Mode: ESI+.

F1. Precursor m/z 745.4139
strong (>30%): 745.4110 [precursor]
medium (5-30%): 73.0287 [C3H5O2+] 81.0701 [C6H9+] 85.0285 [C4H5O2+] 91.0390 [C3H7O3+] 93.0700 [C7H9+] 95.0853 [C7H11+] 97.0285 [C5H5O2+] 135.1164 [C10H15+] 243.0838 [C9H16NaO6+] 467.1893 [C21H32NaO10+] 519.2898
weak (<5%): 107.0860 [C8H11+] 277.3351
-> Ion formula probably C39H62NaO12+. RT 555 s.

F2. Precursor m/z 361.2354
strong (>30%): 91.0543 [C7H7+] 268.2999
medium (5-30%): 92.0575 119.0856 [C9H11+] 269.3032 361.2350 [precursor]
-> Ion formula probably C20H34NaO4+. This ion alone may not settle the call. RT 555 s.

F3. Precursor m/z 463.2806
strong (>30%): 81.0699 [C6H9+] 95.0855 [C7H11+] 98.9841 [H4O4P+] 155.0103 [C3H8O5P+] 183.0416 [C5H12O5P+] 337.2733 [C21H37O3+ (loss of C2H7O4P)]
medium (5-30%): 79.0544 [C6H7+] 82.9293 83.0854 [C6H11+] 89.0596 [C4H9O2+] 91.0541 [C7H7+] 93.0697 [C7H9+] 97.1012 [C7H13+] 105.0703 [C8H9+] 107.0853 [C8H11+] 109.1012 [C8H13+] 119.0853 [C9H11+] 121.1007 123.1166 [C9H15+] 127.0152 [C2H8O4P+] 168.9574 172.9515 186.9686 201.0511 202.7768 263.2365 [C18H31O+]
weak (<5%): 74.9945
-> Tentatively CCCCCC=CCC=CCCCCCCCC(=O)OCC(O)COP(=O)(O)OCC or a related isomer (C23H43O7P, [M+H]+). Class: Glycerophospholipids. RT 512 s.
Possible structures for C23H43O7P [M+H]+ (probability): CCCCCC=CCC=CCCCCCCCC(=O)OCC(O)COP(=O)(O)OCC: 41% | CCCCCC=CCC=CCCCCCCCC(=O)OC(CO)COP(=O)(O)OCC (in silico): 3% | not listed: 56%

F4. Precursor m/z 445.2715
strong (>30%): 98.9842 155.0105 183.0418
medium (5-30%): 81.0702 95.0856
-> Tentative formulas, best first: C23H42O6P+ 0.76; C28H38NaO3+ 0.13; C25H42KO4+ 0.10. Top candidate: [M+H]+ of C23H41O6P. If C23H42O6P+: fragments: 183.0418 C5H12O5P+, 155.0105 C3H8O5P+, 98.9842 H4O4P+, 95.0856 C7H11+, 81.0702 C6H9+. RT 520 s.

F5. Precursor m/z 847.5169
strong (>30%): 847.5148 [precursor]
medium (5-30%): 79.0541 [C6H7+] 81.0699 [C6H9+] 85.0286 [C4H5O2+] 91.0391 [C3H7O3+] 93.0700 [C7H9+] 95.0853 [C7H11+] 97.0283 [C5H5O2+] 106.8637 109.1012 [C8H13+] 121.1007 410.3847 519.2927 [C27H44NaO8+] 531.4219
-> Ion formula probably C45H76NaO13+. This scan alone may not settle the call. RT 511 s.

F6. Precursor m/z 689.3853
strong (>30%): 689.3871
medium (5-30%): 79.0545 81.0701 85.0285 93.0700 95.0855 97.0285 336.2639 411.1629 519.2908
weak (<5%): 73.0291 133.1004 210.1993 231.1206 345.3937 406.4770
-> Fragments with one fitting formula: 97.0285 C5H5O2+, 95.0855 C7H11+, 93.0700 C7H9+, 85.0285 C4H5O2+, 81.0701 C6H9+, 79.0545 C6H7+. RT 529 s.

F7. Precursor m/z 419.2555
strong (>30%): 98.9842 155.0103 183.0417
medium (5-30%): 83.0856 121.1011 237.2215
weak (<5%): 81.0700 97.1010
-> Tentative formulas, best first: C21H40O6P+ 0.52. Top candidate: [M+H]+ of C21H39O6P. If C21H40O6P+: peaks explained: 237.2215 C16H29O+, 183.0417 C5H12O5P+, 155.0103 C3H8O5P+, 98.9842 H4O4P+, 97.1010 C7H13+, 83.0856 C6H11+, 81.0700 C6H9+. RT 509 s.

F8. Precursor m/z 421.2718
strong (>30%): 98.9842 [H4O4P+] 155.0104 [C3H8O5P+] 183.0417 [C5H12O5P+]
medium (5-30%): 112.9996 [CH6O4P+] 169.0262 [C4H10O5P+]
-> Ion formula probably C21H42O6P+. RT 561 s.

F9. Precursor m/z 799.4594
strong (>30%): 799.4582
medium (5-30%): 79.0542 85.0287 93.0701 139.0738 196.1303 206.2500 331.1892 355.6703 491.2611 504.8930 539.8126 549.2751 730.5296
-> Fragments with one fitting formula: 93.0701 C7H9+, 85.0287 C4H5O2+, 79.0542 C6H7+. RT 550 s.

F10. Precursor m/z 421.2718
strong (>30%): 98.9842 [H4O4P+] 155.0104 [C3H8O5P+] 183.0417 [C5H12O5P+]
weak (<5%): 95.0854 [C7H11+]
-> Ion formula probably C21H42O6P+. RT 532 s.

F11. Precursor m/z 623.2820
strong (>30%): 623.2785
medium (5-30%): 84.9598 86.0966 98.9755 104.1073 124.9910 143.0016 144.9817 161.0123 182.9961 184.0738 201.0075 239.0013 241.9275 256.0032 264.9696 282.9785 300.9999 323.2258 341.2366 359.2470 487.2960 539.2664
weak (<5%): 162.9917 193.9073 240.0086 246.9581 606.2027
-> Fragments with one fitting formula: 104.1073 C5H14NO+, 86.0966 C5H12N+. RT 506 s.

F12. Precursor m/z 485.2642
strong (>30%): 148.9975 [C2H7NaO4P+] 485.2635 [precursor]
medium (5-30%): 81.0701 [C6H9+] 95.0853 [C7H11+] 337.2736 [C21H37O3+ (loss of C2H6NaO4P)]
weak (<5%): 79.0544 [C6H7+] 83.0856 [C6H11+] 91.0542 [C7H7+] 93.0697 [C7H9+] 107.0855 [C8H11+] 109.1013 [C8H13+] 119.0855 [C9H11+] 121.1011 123.1164 [C9H15+] 133.1008 [C10H13+] 223.0338 [C5H13NaO6P+] 359.2557 [C21H36NaO3+ (loss of C2H7O4P)] 377.2668 [C21H38NaO4+ (loss of C2H5O3P)] 439.2227 [C21H37NaO6P+ (loss of C2H6O)] 467.2552
-> Tentatively CCCCCC=CCC=CCCCCCCCC(=O)OCC(O)COP(=O)(O)OCC or a related isomer (C23H43O7P, [M+Na]+). Class: Glycerophospholipids. RT 504 s.
Possible structures for C23H43O7P [M+Na]+ (probability): CCCCCC=CCC=CCCCCCCCC(=O)OCC(O)COP(=O)(O)OCC: 21% | CCCCCC=CCC=CCCCCCCCC(=O)OCC(O)COP(=O)(OC)OC (in silico): 8% | not listed: 71%

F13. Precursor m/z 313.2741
strong (>30%): 313.2738 [precursor]
medium (5-30%): 71.0858 [C5H11+] 81.0701 [C6H9+] 83.0857 [C6H11+] 85.1013 [C6H13+] 95.0856 [C7H11+] 97.1012 [C7H13+] 109.1013 [C8H13+]
weak (<5%): 84.9600 89.0598 123.1165 [C9H15+ (loss of C10H22O3)] 137.1319 [C10H17+ (loss of C9H20O3)] 192.9102 212.8788 239.2375 [C16H31O+ (loss of C3H6O2)] 262.2894 263.7535
-> Likely the lipid MG 16:0 (C19H38O4, [M+H-H2O]+). RT 556 s.

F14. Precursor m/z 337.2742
strong (>30%): 81.0700 [C6H9+] 95.0856 [C7H11+] 109.1009 [C8H13+] 337.2739 [precursor]
medium (5-30%): 79.0544 [C6H7+] 83.0856 [C6H11+] 91.0543 [C7H7+] 93.0700 [C7H9+] 97.1011 [C7H13+] 105.0700 [C8H9+] 107.0853 [C8H11+] 109.0945 111.1170 [C8H15+] 119.0855 [C9H11+] 121.1013 123.1166 [C9H15+] 133.1010 [C10H13+] 135.1172 [C10H15+] 137.1318 [C10H17+] 147.1175 [C11H15+ (loss of C10H22O3)] 149.1324 [C11H17+ (loss of C10H20O3)] 161.1329 [C12H17+ (loss of C9H20O3)] 163.1483 [C12H19+ (loss of C9H18O3)] 263.2355 291.1965 303.2919 319.2297
weak (<5%): 94.1013
-> C21H37O3+; most likely C21H38O4 as [M+H-H2O]+. No structure assigned. RT 527 s.

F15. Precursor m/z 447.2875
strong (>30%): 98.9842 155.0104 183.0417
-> Tentative formulas, best first: C23H44O6P+ 0.70; C28H40NaO3+ 0.08. Top candidate: [M+H]+ of C23H43O6P. If C23H44O6P+: peaks explained: 183.0417 C5H12O5P+, 155.0104 C3H8O5P+, 98.9842 H4O4P+. RT 577 s.

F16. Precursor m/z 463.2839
strong (>30%): 81.0701 [C6H9+] 98.9842 [H4O4P+] 155.0104 [C3H8O5P+] 183.0417 [C5H12O5P+] 337.2737 [C21H37O3+ (loss of C2H7O4P)]
medium (5-30%): 79.0544 [C6H7+] 83.0857 [C6H11+] 91.0544 [C7H7+] 93.0700 [C7H9+] 95.0855 [C7H11+] 97.1012 [C7H13+] 107.0857 [C8H11+] 109.1013 [C8H13+] 119.0855 [C9H11+] 121.1010 123.1169 [C9H15+] 127.0155 [C2H8O4P+] 201.0512 245.2266 [C18H29+] 263.2372 [C18H31O+]
weak (<5%): 105.0698 [C8H9+] 133.1011 [C10H13+]
-> Tentatively CCCCCC=CCC=CCCCCCCCC(=O)OCC(O)COP(=O)(O)OCC or a related isomer (C23H43O7P, [M+H]+). Class: Glycerophospholipids. RT 506 s.
Possible structures for C23H43O7P [M+H]+ (probability): CCCCCC=CCC=CCCCCCCCC(=O)OCC(O)COP(=O)(O)OCC: 42% | CCCCCC=CCC=CCCCCCCCC(=O)OC(CO)COP(=O)(O)OCC (in silico): 3% | not listed: 55%

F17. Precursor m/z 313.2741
strong (>30%): 313.2738 [precursor]
medium (5-30%): 71.0858 [C5H11+] 81.0700 [C6H9+] 83.0857 [C6H11+] 85.1014 [C6H13+] 95.0856 [C7H11+] 97.1012 [C7H13+] 109.1012 [C8H13+] 123.1172 [C9H15+ (loss of C10H22O3)]
weak (<5%): 84.9597 100.0838 241.7646
-> Likely the lipid MG 16:0 (C19H38O4, [M+H-H2O]+). RT 571 s.

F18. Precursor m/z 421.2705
strong (>30%): 98.9842 [H4O4P+] 155.0104 [C3H8O5P+] 183.0417 [C5H12O5P+]
medium (5-30%): 169.0263 [C4H10O5P+]
weak (<5%): 113.0000 [CH6O4P+]
-> Ion formula probably C21H42O6P+. RT 572 s.

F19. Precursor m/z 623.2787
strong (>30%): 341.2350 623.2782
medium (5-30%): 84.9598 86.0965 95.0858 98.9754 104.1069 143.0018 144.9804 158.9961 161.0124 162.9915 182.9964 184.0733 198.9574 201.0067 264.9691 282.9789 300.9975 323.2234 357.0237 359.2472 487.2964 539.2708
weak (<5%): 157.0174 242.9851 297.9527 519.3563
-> Fragments with one fitting formula: 104.1069 C5H14NO+, 95.0858 C7H11+, 86.0965 C5H12N+. RT 509 s.

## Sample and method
Organisms in the study include: Homo sapiens, Solanum lycopersicum
Acquired on: Q Exactive
Sample: extract: 70/30 methanol/water, SPE; material: mixture of extracts; method: C18-polar chromatography, positive mode, Q Exactive; group: mixture percent fecal 1_fecal 2_tomato_serum: 0_0_75_25
Dataset: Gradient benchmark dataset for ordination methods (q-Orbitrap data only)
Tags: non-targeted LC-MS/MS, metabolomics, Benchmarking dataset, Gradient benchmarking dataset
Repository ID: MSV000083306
